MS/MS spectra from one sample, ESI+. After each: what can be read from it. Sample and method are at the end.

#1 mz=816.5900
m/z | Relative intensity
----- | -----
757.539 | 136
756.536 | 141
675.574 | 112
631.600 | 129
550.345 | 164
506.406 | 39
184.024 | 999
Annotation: Best ion formula, uncertain: C46H84NNaO7P+. Another ion of the same compound would help confirm this. Eluted at 2432 s.

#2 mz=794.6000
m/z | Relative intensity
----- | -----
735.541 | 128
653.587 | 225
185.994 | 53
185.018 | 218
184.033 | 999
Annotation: Best ion formula, uncertain: C46H85NO7P+. A better scan would help confirm this. Much of the strong signal is not assigned to this ion. Eluted at 2424 s.

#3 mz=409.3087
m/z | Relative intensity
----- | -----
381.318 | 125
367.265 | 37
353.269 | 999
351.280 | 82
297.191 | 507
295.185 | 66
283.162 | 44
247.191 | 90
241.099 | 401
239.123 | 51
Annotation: Best ion formula, uncertain: C28H41O2+. A better scan would help confirm this. Much of the strong signal is not assigned to this ion. Eluted at 2434 s.

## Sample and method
Organism: Homo sapiens
Instrument: LTQ Orbitrap Velos
Preparation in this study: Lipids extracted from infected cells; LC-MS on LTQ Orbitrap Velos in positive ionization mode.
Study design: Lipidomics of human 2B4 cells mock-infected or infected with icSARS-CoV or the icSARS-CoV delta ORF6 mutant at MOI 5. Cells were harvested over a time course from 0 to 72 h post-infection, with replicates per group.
Run details: strain: 2B4; dose: MOI 5; time: 12 h post-infection; treatment: icSARS-CoV infection; method: lipidomics, positive ionization, LTQ Orbitrap Velos; material: cells
Project: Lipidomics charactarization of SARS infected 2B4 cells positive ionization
Tags: proteomics
